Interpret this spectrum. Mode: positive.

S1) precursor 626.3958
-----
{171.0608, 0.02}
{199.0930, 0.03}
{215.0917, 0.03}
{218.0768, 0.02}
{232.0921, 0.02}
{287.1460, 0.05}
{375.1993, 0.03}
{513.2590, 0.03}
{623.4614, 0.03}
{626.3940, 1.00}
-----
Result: Likely siloxane background ion. A better scan would help confirm this. Confidence 0.93. RT = 665 s

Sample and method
Organism or sample type: Citrus sinensis
Instrument: maXis 4G
Study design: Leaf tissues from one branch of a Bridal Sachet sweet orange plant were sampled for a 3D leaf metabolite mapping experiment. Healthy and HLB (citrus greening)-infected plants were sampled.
Material: leaf
Extract: ethanol (100%)
Data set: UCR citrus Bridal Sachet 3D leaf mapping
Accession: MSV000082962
